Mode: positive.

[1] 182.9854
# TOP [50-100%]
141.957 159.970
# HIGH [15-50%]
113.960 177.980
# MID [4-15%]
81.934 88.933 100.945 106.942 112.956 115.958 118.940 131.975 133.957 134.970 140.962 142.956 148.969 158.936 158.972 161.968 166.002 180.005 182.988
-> Reads as inorganic or metal-containing ion. It comes off at 41 s.

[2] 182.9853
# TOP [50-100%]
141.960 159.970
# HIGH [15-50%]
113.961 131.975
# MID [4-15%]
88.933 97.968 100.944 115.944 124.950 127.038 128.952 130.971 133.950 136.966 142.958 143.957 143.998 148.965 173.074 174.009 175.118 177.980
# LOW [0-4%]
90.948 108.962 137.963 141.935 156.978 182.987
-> Reads as inorganic or metal-containing ion. It comes off at 41 s.

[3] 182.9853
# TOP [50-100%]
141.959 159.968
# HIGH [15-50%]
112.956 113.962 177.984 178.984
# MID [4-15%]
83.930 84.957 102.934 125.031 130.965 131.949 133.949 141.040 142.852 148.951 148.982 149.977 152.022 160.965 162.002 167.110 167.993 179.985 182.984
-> Reads as inorganic or metal-containing ion. This scan alone may not settle the call. It comes off at 44 s.

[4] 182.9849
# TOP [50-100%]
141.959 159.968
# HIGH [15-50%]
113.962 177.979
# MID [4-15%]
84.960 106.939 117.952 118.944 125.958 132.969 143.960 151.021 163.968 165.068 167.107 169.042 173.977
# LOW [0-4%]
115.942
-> Reads as inorganic or metal-containing ion. It comes off at 50 s.

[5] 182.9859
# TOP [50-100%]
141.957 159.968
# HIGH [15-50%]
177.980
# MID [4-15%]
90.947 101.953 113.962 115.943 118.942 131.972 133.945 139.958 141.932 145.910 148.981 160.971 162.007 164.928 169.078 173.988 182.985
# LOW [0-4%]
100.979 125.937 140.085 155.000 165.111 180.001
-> Reads as inorganic or metal-containing ion. It comes off at 51 s.

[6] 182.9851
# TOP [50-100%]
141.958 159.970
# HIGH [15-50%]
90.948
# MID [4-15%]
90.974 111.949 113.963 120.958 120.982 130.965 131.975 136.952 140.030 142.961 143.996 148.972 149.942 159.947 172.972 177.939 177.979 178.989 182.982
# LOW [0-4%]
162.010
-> Reads as inorganic or metal-containing ion. It comes off at 52 s.

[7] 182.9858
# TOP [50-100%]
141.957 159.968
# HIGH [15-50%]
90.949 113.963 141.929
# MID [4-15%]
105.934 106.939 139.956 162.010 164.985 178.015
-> Reads as inorganic or metal-containing ion. It comes off at 52 s.

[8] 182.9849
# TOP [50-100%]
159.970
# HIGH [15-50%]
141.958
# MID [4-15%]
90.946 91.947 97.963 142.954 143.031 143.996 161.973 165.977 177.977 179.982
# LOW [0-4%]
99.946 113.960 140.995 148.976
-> Reads as inorganic or metal-containing ion. It comes off at 66 s.

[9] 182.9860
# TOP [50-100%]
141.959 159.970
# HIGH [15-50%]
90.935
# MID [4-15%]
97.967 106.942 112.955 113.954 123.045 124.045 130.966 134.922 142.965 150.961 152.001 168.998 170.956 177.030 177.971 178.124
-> Reads as inorganic or metal-containing ion. It comes off at 84 s.

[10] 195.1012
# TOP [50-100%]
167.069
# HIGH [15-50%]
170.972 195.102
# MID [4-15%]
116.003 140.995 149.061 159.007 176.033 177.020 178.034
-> Tentative composition C11H15O3+. It comes off at 359 s.
Chance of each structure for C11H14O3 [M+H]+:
  CCOC(=O)C1C2C3CC(=O)C(C3)C12 13%
  ethyl 3-oxotricyclo[3.3.0.02,8]octane-1-carboxylate, CCOC(=O)C12C3CCC1C2C(=O)C3 7%
  7-methoxy-8-methyl-3,4-dihydro-2H-chromen-6-ol, COc1c(O)cc2c(c1C)OCCC2 4%
  other 76%
Peak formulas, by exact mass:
  167.069 C9H11O3+
  195.102 C11H15O3+ precursor

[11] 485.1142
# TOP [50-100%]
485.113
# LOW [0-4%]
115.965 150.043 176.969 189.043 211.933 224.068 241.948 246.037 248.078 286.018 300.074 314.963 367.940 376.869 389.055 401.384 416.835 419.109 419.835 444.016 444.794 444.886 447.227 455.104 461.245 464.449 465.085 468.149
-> Tentative composition C23H21F3N2NaO3S+. This ion alone may not settle the call. It comes off at 553 s.

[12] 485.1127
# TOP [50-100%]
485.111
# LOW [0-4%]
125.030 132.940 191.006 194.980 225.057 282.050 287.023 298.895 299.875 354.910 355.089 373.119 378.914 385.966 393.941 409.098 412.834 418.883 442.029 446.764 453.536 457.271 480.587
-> Tentative composition C23H21F3N2NaO3S+. This ion alone may not settle the call. It comes off at 553 s.

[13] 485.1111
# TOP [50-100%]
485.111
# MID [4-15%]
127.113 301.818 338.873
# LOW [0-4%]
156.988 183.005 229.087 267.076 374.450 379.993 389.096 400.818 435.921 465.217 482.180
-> Tentative composition C23H21F3N2NaO3S+. This ion alone may not settle the call. It comes off at 555 s.

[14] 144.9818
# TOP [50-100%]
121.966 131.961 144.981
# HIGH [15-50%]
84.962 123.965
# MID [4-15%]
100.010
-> Reads as inorganic or metal-containing ion. It comes off at 611 s.

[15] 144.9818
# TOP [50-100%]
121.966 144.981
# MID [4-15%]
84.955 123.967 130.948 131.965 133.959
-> Tentative composition C2H7ClO3P+. This scan alone may not settle the call. It comes off at 617 s.

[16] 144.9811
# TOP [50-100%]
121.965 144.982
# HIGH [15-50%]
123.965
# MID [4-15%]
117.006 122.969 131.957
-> Reads as inorganic or metal-containing ion. It comes off at 628 s.

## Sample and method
Mass spectrometer: maXis 4G
Run details: run type: blank
Data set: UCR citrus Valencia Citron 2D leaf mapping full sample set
